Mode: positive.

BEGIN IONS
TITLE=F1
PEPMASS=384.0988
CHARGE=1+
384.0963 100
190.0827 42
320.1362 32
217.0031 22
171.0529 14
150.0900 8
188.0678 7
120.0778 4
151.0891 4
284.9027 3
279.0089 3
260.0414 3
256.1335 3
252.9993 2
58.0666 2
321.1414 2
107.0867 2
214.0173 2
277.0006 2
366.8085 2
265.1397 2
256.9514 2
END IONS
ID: Likely Omeprazole sulfone, COc1ccc2nc(S(=O)(=O)Cc3ncc(C)c(OC)c3C)[nH]c2c1 (C17H19N3O4S, [M+Na]+). Likely class: Benzimidazoles. It comes off at 1491 s.
Assigned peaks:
  m/z 120.0778 C6H11NNa+
  m/z 150.0900 C9H12NO+ (piece *Cc1ncc(C)c(OC)c1C)
  m/z 171.0529 C8H8N2NaO+
  m/z 188.0678 C9H11NNaO2+
  m/z 214.0173 C8H8NO4S+
  m/z 217.0031 C8H6N2NaO2S+
  m/z 256.1335 C16H18NO2+
  m/z 279.0089 C14H8NaO3S+
  m/z 320.1362 C17H19N3NaO2+ (loss of O2S)
  m/z 384.0963 C17H19N3NaO4S+ (precursor)
Structure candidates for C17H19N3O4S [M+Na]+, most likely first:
  83% Omeprazole sulfone, COc1ccc2nc(S(=O)(=O)Cc3ncc(C)c(OC)c3C)[nH]c2c1
  5% 5-hydroxyomeprazole, COc1ccc2nc([S+]([O-])Cc3ncc(CO)c(OC)c3C)[nH]c2c1
  12% other

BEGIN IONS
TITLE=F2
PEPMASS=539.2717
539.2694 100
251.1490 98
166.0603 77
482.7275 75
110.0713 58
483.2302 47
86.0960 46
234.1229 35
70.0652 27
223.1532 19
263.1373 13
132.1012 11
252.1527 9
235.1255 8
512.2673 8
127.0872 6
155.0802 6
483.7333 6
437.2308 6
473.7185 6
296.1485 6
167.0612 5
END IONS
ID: Small ions: 86.0960 C5H12N+, 70.0652 C4H8N+. It comes off at 1551 s.

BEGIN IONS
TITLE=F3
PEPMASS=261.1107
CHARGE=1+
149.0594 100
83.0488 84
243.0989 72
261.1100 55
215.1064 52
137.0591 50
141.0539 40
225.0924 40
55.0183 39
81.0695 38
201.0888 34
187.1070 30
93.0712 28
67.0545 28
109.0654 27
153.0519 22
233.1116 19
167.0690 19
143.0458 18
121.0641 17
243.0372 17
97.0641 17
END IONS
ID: Mass differences fit H2O to 243.0989, C2H4O2 to 201.0888. Small ions: 83.0488 C5H7O+, 81.0695 C6H9+, 67.0545 C5H7+, 55.0183 C3H3O+. It comes off at 1536 s.

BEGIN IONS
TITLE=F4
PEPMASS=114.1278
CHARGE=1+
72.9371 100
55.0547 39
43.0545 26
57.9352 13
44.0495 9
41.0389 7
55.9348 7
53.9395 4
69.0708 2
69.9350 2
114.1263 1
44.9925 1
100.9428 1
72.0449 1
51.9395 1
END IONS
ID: The ion is C7H16N+. Much of the strong signal is not assigned to this ion. It comes off at 1573 s.

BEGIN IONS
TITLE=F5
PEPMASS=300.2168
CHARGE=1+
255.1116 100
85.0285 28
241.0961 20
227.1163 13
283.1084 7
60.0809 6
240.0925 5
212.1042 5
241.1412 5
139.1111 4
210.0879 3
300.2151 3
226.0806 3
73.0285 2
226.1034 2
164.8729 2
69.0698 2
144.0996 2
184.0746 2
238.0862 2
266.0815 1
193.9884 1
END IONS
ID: The ion is C16H30NO4+. Much of the strong signal is not assigned to this ion. It comes off at 1496 s.

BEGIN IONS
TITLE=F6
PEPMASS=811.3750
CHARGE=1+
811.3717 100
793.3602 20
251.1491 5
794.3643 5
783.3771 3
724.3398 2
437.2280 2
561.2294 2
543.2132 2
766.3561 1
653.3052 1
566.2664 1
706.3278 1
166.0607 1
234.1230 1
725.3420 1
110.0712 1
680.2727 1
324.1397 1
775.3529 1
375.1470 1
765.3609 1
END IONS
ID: Mass differences fit H2O to 793.3602, CO to 783.3771. It comes off at 1548 s.

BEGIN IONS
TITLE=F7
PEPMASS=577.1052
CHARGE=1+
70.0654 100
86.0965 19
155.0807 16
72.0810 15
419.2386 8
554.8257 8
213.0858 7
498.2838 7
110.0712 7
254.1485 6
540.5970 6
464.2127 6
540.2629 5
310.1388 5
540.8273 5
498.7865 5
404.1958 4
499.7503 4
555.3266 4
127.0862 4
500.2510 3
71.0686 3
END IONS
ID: Tentative formulas, best first: C23H21N4O14+ 0.13. Small ions: 86.0965 C5H12N+, 72.0810 C4H10N+, 70.0654 C4H8N+. It comes off at 1587 s.

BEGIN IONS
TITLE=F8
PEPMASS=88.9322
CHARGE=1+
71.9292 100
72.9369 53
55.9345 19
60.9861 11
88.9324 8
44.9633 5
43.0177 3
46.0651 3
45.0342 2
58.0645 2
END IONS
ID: Likely inorganic or metal-containing ion. It comes off at 1476 s.

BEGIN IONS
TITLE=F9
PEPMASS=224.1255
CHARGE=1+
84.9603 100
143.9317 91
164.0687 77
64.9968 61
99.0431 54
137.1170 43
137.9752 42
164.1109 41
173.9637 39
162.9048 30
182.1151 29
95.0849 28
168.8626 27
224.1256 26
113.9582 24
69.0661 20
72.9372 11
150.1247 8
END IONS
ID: Mass differences fit C2H2O to 182.1151. Small ions: 95.0849 C7H11+. It comes off at 1574 s.

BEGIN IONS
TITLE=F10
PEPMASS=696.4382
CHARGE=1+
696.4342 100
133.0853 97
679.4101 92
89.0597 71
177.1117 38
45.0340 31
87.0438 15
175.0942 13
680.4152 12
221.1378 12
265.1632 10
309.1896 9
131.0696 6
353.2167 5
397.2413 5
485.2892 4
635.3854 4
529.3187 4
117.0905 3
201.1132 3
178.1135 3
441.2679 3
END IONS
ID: Likely HO-PEG15-OH, OCCOCCOCCOCCOCCOCCOCCOCCOCCOCCOCCOCCOCCOCCOCCO (C30H62O16, [M+NH4]+). Likely class: Organooxygen compounds. It comes off at 1559 s.
Assigned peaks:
  m/z 45.0340 C2H5O+
  m/z 87.0438 C4H7O2+
  m/z 89.0597 C4H9O2+ (piece *CCOCCO)
  m/z 131.0696 C6H11O3+
  m/z 133.0853 C6H13O3+ (piece *CCOCCOCCO)
  m/z 177.1117 C8H17O4+ (piece *CCOCCOCCOCCO)
  m/z 221.1378 C10H21O5+ (piece *CCOCCOCCOCCOCCO)
  m/z 265.1632 C12H25O6+ (piece *CCOCCOCCOCCOCCOCCO)
  m/z 309.1896 C14H29O7+ (piece *CCOCCOCCOCCOCCOCCOCCO)
  m/z 353.2167 C16H33O8+ (piece *CCOCCOCCOCCOCCOCCOCCOCCO)
  m/z 679.4101 C30H63O16+ (loss of NH3)
  m/z 696.4342 C30H66NO16+ (precursor)
Structure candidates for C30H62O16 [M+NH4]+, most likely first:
  75% HO-PEG15-OH, OCCOCCOCCOCCOCCOCCOCCOCCOCCOCCOCCOCCOCCOCCOCCO
  25% other

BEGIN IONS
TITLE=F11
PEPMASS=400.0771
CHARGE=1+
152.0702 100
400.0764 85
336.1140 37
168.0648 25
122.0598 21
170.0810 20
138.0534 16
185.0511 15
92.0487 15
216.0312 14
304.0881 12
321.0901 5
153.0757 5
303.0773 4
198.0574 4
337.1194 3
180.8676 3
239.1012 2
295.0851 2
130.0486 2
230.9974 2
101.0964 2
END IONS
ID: Likely COc1ccnc(CS(=O)(=O)c2nc3ccc(OC(F)F)cc3[nH]2)c1OC (C16H15F2N3O5S, [M+H]+). Likely class: Benzimidazoles. It comes off at 1478 s.
Assigned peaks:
  m/z 92.0487 C6H6N+
  m/z 122.0598 C7H8NO+
  m/z 152.0702 C8H10NO2+ (piece *Cc1nccc(OC)c1OC)
  m/z 304.0881 C15H12F2N3O2+ (loss of CH4O3S)
  m/z 336.1140 C16H16F2N3O3+ (loss of O2S)
  m/z 400.0764 C16H16F2N3O5S+ (precursor)
Structure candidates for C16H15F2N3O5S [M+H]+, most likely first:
  80% COc1ccnc(CS(=O)(=O)c2nc3ccc(OC(F)F)cc3[nH]2)c1OC
  20% other

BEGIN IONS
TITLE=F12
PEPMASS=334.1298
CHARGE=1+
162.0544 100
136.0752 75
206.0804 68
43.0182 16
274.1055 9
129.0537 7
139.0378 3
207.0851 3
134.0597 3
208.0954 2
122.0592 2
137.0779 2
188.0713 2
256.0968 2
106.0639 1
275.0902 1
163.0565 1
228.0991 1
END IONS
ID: Tentative formulas, best first: C17H20NO6+ 0.35. Small ions: 43.0182 C2H3O+. It comes off at 1477 s.

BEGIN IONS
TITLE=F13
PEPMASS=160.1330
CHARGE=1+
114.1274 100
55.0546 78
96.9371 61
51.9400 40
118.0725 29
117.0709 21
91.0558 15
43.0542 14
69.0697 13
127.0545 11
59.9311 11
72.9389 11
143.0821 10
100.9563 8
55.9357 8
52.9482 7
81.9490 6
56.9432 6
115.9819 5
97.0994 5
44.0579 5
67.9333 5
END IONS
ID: Best ion formula, uncertain: C8H18NO2+. This spectrum alone may not be enough to confirm it. It comes off at 1577 s.
Assigned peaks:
  m/z 43.0542 C3H7+
  m/z 55.0546 C4H7+
  m/z 69.0697 C5H9+ (loss of C3H9NO2)
  m/z 114.1274 C7H16N+ (loss of CH2O2)

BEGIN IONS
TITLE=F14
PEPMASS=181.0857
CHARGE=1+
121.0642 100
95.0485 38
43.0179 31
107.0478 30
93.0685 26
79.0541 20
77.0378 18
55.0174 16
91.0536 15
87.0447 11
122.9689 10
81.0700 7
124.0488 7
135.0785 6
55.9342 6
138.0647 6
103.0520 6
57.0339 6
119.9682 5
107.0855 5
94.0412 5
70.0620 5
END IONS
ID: Likely formula C10H12O3 ([M+H]+, ion C10H13O3+). It comes off at 1522 s.
Assigned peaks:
  m/z 43.0179 C2H3O+
  m/z 55.0174 C3H3O+
  m/z 57.0339 C3H5O+
  m/z 77.0378 C6H5+
  m/z 79.0541 C6H7+
  m/z 81.0700 C6H9+
  m/z 87.0447 C4H7O2+ (loss of C6H6O)
  m/z 91.0536 C7H7+ (loss of C3H6O3)
  m/z 95.0485 C6H7O+ (loss of C4H6O2)
  m/z 107.0855 C8H11+ (loss of C2H2O3)
  m/z 121.0642 C8H9O+ (loss of C2H4O2)

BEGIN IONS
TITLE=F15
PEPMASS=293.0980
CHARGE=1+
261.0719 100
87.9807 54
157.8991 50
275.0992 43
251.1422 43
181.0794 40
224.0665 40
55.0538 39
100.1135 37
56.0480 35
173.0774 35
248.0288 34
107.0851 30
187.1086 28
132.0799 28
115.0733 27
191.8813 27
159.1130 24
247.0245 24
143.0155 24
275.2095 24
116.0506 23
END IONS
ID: Mass differences fit CH4O to 261.0719. Small ions: 107.0851 C8H11+, 55.0538 C4H7+. It comes off at 1580 s.

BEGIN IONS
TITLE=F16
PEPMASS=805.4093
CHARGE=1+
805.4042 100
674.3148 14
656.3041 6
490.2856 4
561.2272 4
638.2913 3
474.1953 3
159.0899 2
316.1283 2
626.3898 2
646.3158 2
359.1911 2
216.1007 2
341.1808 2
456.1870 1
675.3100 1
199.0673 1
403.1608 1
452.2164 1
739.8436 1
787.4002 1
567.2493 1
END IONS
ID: [M+H]+ of C37H56N8O12; a weak lead is CC(C)CC(NC(=O)C(C)NC(=O)C(CO)NC(=O)C(CC(C)C)NC(=O)C(Cc1c[nH]c2ccccc12)NC(=O)C(CCC(=O)O)NC(=O)C(N)CO)C(=O)O or something close to it. It comes off at 1481 s.
Assigned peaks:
  m/z 216.1007 C13H14NO2+
  m/z 452.2164 C25H30N3O5+
  m/z 638.2913 C30H44N3O12+
  m/z 787.4002 C37H55N8O11+ (loss of H2O)
  m/z 805.4042 C37H57N8O12+ (precursor)

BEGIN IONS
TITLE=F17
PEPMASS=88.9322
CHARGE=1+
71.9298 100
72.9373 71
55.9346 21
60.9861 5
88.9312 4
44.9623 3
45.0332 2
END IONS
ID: Likely inorganic or metal-containing ion. It comes off at 1509 s.

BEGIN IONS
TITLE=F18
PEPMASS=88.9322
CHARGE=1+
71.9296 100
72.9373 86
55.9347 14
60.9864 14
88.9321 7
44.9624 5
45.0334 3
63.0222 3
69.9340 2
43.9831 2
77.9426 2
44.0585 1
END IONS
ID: Likely inorganic or metal-containing ion. It comes off at 1542 s.

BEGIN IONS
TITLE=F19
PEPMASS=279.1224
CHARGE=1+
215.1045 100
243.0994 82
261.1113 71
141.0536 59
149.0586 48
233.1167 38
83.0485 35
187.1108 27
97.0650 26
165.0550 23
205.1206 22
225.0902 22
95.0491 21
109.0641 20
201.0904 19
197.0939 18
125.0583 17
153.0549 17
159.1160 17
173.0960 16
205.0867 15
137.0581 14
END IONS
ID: Likely formula C15H18O5 ([M+H]+, ion C15H19O5+). It comes off at 1535 s.
Assigned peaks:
  m/z 83.0485 C5H7O+
  m/z 95.0491 C6H7O+
  m/z 97.0650 C6H9O+
  m/z 109.0641 C7H9O+
  m/z 141.0536 C7H9O3+
  m/z 149.0586 C9H9O2+
  m/z 153.0549 C8H9O3+
  m/z 159.1160 C12H15+
  m/z 165.0550 C9H9O3+
  m/z 173.0960 C12H13O+
  m/z 187.1108 C13H15O+ (loss of C2H4O4)
  m/z 201.0904 C13H13O2+ (loss of C2H6O3)
  m/z 225.0902 C15H13O2+ (loss of 3 H2O)
  m/z 233.1167 C14H17O3+ (loss of CH2O2)
  m/z 261.1113 C15H17O4+ (loss of H2O)
Structure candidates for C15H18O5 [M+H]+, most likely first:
  17% Nigbeauvin D, CC=CC=CC1OC=C2C(=CC(=O)C(C)(O)C2O)C1O
  83% other

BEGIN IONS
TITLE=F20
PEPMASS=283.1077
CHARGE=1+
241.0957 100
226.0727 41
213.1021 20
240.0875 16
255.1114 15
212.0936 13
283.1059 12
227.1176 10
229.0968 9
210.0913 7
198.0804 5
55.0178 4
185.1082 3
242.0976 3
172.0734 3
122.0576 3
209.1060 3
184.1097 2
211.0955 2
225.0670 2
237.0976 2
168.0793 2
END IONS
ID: Best ion formula, uncertain: C16H15N2O3+. This ion alone may not settle the call. It comes off at 1513 s.
Assigned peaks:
  m/z 55.0178 C3H3O+
  m/z 210.0913 C14H12NO+ (loss of C2H3NO2)
  m/z 212.0936 C13H12N2O+•
  m/z 213.1021 C13H13N2O+ (loss of C3H2O2)
  m/z 226.0727 C13H10N2O2+•
  m/z 227.1176 C14H15N2O+ (loss of C2O2)
  m/z 229.0968 C13H13N2O2+ (loss of C3H2O)
  m/z 241.0957 C14H13N2O2+ (loss of C2H2O)
  m/z 255.1114 C15H15N2O2+ (loss of CO)
  m/z 283.1059 C16H15N2O3+ (precursor)

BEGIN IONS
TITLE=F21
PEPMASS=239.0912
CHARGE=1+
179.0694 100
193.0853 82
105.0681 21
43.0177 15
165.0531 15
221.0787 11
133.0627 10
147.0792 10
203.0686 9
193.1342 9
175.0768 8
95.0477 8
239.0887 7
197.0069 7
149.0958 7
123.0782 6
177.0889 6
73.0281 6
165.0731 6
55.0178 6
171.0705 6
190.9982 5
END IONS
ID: Best ion formula, uncertain: C12H15O5+. This spectrum alone may not be enough to confirm it. It comes off at 1525 s.
Assigned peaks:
  m/z 43.0177 C2H3O+
  m/z 55.0178 C3H3O+
  m/z 73.0281 C3H5O2+
  m/z 147.0792 C10H11O+ (loss of C2H4O4)
  m/z 149.0958 C10H13O+ (loss of C2H2O4)
  m/z 179.0694 C10H11O3+ (loss of C2H4O2)
  m/z 193.0853 C11H13O3+ (loss of CH2O2)
  m/z 239.0887 C12H15O5+ (precursor)
Structure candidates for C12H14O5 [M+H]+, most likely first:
  29% 3-carboxy-4-methyl-5-propylene-2-furanpropanoic acid, CC=Cc1oc(CCC(=O)O)c(C(=O)O)c1C
  3% 3,4-dimethyl-5-carboxyethyl-2-furanacrylic acid, Cc1c(C=CC(=O)O)oc(CCC(=O)O)c1C
  68% other

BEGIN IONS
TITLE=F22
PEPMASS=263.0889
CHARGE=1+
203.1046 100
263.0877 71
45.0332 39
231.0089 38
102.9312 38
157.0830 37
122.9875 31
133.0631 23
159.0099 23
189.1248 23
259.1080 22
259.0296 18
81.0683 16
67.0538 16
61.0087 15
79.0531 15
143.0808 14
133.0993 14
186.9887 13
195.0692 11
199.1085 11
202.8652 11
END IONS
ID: Best ion formula, uncertain: C12H16NaO5+. It comes off at 1520 s.

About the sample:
Sample origin: Homo sapiens
MS platform: 6545 Q-TOF LC/MS
Study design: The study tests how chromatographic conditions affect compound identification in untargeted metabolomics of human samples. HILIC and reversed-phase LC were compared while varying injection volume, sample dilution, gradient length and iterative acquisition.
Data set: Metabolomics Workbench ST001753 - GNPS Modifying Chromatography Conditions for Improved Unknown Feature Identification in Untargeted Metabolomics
